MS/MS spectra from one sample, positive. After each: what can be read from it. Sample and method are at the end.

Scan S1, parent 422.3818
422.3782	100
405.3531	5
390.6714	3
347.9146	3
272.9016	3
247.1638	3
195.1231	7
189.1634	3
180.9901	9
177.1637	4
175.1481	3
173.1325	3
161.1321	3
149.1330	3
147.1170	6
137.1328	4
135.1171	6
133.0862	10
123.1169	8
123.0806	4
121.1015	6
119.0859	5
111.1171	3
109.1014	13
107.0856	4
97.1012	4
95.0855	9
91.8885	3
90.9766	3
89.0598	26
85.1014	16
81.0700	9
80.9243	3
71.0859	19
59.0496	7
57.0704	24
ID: Low-mass fragments fit 173.1325 C13H17+, 149.1330 C11H17+, 147.1170 C11H15+, 137.1328 C10H17+, 135.1171 C10H15+, 133.0862 C6H13O3+, 123.1169 C9H15+, 123.0806 C8H11O+, 121.1015 C9H13+, 119.0859 C9H11+, 111.1171 C8H15+, 109.1014 C8H13+, 107.0856 C8H11+, 97.1012 C7H13+, 95.0855 C7H11+, 89.0598 C4H9O2+, 85.1014 C6H13+, 81.0700 C6H9+, 71.0859 C5H11+, 59.0496 C3H7O+, 57.0704 C4H9+. Formula: undetermined. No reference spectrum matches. RT = 7.0 min

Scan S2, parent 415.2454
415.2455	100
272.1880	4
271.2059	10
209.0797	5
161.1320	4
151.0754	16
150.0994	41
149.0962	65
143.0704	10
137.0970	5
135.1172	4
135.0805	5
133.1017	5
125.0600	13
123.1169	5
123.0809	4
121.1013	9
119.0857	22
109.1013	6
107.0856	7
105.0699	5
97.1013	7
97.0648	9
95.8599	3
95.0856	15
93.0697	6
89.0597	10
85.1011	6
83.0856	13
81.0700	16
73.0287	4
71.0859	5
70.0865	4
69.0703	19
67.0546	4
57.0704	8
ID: Best ion formula, uncertain: C23H36NaO5+. Another ion of the same compound would help confirm this. Estimated probability 0.67. RT = 7.0 min.
Peak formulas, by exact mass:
- 415.2455 = precursor
- 271.2059 = C19H27O+ loss of C4H9NaO4
- 209.0797 = C9H14NaO4+
- 161.1320 = C12H17+
- 151.0754 = C9H11O2+
- 149.0962 = C10H13O+
- 143.0704 = C7H11O3+
- 137.0970 = C9H13O+
- 135.1172 = C10H15+
- 135.0805 = C9H11O+
- 133.1017 = C10H13+
- 125.0600 = C7H9O2+
- 123.1169 = C9H15+
- 123.0809 = C8H11O+
- 121.1013 = C9H13+
- 119.0857 = C9H11+
- 109.1013 = C8H13+
- 107.0856 = C8H11+
- 105.0699 = C8H9+
- 97.1013 = C7H13+
- 97.0648 = C6H9O+
- 95.0856 = C7H11+
- 93.0697 = C7H9+
- 85.1011 = C6H13+
- 83.0856 = C6H11+
- 81.0700 = C6H9+
- 73.0287 = C3H5O2+
- 71.0859 = C5H11+
- 69.0703 = C5H9+
- 67.0546 = C5H7+
- 57.0704 = C4H9+

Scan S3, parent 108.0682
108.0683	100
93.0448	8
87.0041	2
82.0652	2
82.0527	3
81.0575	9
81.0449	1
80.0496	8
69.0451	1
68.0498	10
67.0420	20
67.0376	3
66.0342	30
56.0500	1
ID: Neutral losses: HCN to 81.0575. Low-mass fragments fit 93.0448 C5H5N2+, 80.0496 C5H6N+, 68.0498 C4H6N+, 66.0342 C4H4N+. Formula: undetermined. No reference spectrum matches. RT = 7.0 min

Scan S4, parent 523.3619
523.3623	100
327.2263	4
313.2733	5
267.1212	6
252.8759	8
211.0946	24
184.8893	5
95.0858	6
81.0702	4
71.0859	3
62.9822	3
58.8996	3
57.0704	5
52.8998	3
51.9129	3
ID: Best ion formula, uncertain: C28H52NaO7+. RT = 7.0 min.
Peak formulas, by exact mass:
- 523.3623 = precursor
- 313.2733 = C19H37O3+
- 267.1212 = C12H20NaO5+
- 211.0946 = C9H16NaO4+
- 95.0858 = C7H11+
- 81.0702 = C6H9+
- 71.0859 = C5H11+
- 57.0704 = C4H9+

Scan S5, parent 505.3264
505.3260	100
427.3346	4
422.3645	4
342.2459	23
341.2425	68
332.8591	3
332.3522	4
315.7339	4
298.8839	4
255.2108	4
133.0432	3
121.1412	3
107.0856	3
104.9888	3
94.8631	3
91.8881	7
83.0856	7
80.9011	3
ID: Low-mass fragments fit 107.0856 C8H11+, 83.0856 C6H11+. Formula: undetermined. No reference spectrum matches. RT = 7.1 min

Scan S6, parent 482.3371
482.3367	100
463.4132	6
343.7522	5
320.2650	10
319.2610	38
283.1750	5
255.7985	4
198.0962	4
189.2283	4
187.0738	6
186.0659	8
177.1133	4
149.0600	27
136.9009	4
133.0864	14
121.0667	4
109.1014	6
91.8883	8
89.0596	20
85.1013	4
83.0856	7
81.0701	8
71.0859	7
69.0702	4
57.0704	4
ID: Low-mass fragments fit 133.0864 C6H13O3+, 109.1014 C8H13+, 89.0596 C4H9O2+, 85.1013 C6H13+, 83.0856 C6H11+, 81.0701 C6H9+, 71.0859 C5H11+, 69.0702 C5H9+, 57.0704 C4H9+. Formula: undetermined. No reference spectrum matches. RT = 7.1 min

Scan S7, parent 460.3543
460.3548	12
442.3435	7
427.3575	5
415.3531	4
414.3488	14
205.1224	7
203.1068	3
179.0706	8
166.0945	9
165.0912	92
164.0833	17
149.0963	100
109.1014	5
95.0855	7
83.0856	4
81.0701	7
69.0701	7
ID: Neutral losses: CH2O2 to 414.3488. Tentative formulas, best first: C27H46N3O3+ 0.71; C25H51NO4P+ 0.26. If right, neutral C27H45N3O3, [M+H]+. Assuming C27H46N3O3+: peaks explained: 442.3435 C27H44N3O2+, 414.3488 C26H44N3O+, 205.1224 C13H17O2+, 179.0706 C10H11O3+, 165.0912 C10H13O2+, 149.0963 C10H13O+, 109.1014 C8H13+, 95.0855 C7H11+, 81.0701 C6H9+, 69.0701 C5H9+. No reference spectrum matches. RT = 7.1 min

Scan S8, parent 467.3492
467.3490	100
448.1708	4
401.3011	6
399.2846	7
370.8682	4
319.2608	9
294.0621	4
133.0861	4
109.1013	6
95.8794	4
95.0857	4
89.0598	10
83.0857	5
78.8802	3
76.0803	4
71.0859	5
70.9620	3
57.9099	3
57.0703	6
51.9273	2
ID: Likely formula C29H48O3 ([M+Na]+, ion C29H48NaO3+). Class: Prenol lipids. Another ion of the same compound would help confirm this. Estimated probability 0.76. RT = 7.1 min.
Peak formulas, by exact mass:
- 467.3490 = precursor
- 319.2608 = C19H36NaO2+ loss of C10H12O
- 109.1013 = C8H13+
- 95.0857 = C7H11+
- 83.0857 = C6H11+
- 71.0859 = C5H11+
- 57.0703 = C4H9+

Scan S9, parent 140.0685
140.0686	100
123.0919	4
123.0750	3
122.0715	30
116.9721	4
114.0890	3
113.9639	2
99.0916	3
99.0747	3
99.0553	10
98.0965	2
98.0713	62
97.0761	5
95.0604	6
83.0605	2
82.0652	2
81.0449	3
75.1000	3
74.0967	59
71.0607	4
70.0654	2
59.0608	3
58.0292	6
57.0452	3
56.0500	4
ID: Low-mass fragments fit 99.0553 C4H7N2O+, 98.0713 C4H8N3+, 95.0604 C5H7N2+, 71.0607 C3H7N2+, 58.0292 C2H4NO+, 56.0500 C3H6N+. Formula: undetermined. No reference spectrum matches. RT = 7.1 min

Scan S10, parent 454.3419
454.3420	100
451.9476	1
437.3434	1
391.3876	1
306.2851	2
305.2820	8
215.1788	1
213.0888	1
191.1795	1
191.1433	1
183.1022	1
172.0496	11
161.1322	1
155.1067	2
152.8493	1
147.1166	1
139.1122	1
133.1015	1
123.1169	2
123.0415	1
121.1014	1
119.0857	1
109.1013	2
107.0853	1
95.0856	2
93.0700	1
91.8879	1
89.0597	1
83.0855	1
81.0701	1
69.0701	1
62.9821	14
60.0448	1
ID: Low-mass fragments fit 161.1322 C12H17+, 155.1067 C9H15O2+, 147.1166 C11H15+, 139.1122 C9H15O+, 133.1015 C10H13+, 123.1169 C9H15+, 121.1014 C9H13+, 119.0857 C9H11+, 109.1013 C8H13+, 107.0853 C8H11+, 95.0856 C7H11+, 93.0700 C7H9+, 83.0855 C6H11+, 81.0701 C6H9+, 69.0701 C5H9+, 60.0448 C2H6NO+. Formula: undetermined. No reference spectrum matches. RT = 7.1 min

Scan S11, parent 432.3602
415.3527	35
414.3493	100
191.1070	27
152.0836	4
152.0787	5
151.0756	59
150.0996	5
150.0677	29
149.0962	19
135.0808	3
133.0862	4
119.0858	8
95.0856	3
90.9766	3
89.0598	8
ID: Neutral losses: H2O to 414.3493. Low-mass fragments fit 149.0962 C10H13O+, 119.0858 C9H11+, 89.0598 C4H9O2+. Formula: undetermined. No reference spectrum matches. RT = 7.1 min

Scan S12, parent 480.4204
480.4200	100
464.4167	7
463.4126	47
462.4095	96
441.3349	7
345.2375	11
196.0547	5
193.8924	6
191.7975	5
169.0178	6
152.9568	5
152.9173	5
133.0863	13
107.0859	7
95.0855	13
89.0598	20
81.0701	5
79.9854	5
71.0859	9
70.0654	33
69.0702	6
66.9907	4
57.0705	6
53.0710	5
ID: Best ion formula, uncertain: C33H54NO+. Estimated probability 0.57. RT = 7.2 min.
Peak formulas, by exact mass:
- 480.4200 = precursor
- 462.4095 = C33H52N+ loss of H2O
- 107.0859 = C8H11+
- 95.0855 = C7H11+
- 81.0701 = C6H9+
- 71.0859 = C5H11+
- 70.0654 = C4H8N+
- 69.0702 = C5H9+
- 57.0705 = C4H9+

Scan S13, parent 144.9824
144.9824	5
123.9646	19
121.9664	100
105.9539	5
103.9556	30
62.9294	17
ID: Likely inorganic or metal-containing ion. Estimated probability 0.80. RT = 7.2 min

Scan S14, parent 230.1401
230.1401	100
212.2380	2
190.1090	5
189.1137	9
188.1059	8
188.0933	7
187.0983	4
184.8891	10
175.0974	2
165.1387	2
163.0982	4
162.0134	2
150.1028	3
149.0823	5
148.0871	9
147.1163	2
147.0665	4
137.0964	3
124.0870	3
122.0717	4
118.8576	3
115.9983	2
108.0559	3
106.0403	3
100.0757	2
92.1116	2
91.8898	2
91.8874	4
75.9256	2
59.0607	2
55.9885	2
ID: Best ion formula, uncertain: C12H16N5+. A better scan would help confirm this. Estimated probability 0.85. RT = 7.2 min.
Peak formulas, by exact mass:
- 230.1401 = precursor
- 190.1090 = C9H12N5+ loss of C3H4
- 189.1137 = C10H13N4+ loss of C2H3N
- 188.1059 = C10H12N4+•
- 188.0933 = C9H10N5+ loss of C3H6
- 187.0983 = C10H11N4+ loss of C2H5N
- 175.0974 = C9H11N4+ loss of C3H5N
- 163.0982 = C8H11N4+ loss of C4H5N
- 150.1028 = C8H12N3+ loss of C4H4N2
- 149.0823 = C7H9N4+ loss of C5H7N
- 148.0871 = C8H10N3+ loss of C4H6N2
- 147.0665 = C7H7N4+ loss of C5H9N
- 124.0870 = C6H10N3+ loss of C6H6N2
- 122.0717 = C6H8N3+ loss of C6H8N2
- 108.0559 = C5H6N3+ loss of C7H10N2
- 106.0403 = C5H4N3+ loss of C7H12N2
- 59.0607 = C2H7N2+ loss of C10H9N3

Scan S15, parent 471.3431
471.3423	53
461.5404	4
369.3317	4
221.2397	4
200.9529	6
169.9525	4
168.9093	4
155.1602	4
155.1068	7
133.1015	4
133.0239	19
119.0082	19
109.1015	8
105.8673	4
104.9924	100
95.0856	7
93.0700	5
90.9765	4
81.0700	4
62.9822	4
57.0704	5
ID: Low-mass fragments fit 155.1068 C9H15O2+, 109.1015 C8H13+, 95.0856 C7H11+. Formula: undetermined. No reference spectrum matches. RT = 7.2 min

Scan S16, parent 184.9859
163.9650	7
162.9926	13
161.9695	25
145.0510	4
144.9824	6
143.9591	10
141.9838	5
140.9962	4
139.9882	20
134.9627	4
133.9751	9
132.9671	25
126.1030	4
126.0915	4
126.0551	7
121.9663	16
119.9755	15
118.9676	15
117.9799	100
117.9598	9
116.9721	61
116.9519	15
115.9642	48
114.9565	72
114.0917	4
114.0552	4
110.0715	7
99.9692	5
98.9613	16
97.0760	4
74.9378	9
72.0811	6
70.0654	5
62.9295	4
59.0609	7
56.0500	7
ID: Likely inorganic or metal-containing ion. A better scan would help confirm this. Estimated probability 0.78. RT = 7.2 min

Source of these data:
Sample origin: Homo sapiens
Mass spectrometer: Q Exactive
Study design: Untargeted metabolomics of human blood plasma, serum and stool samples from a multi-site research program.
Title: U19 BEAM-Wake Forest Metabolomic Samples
Tags: Serum, Plasma, Fecal
Accession: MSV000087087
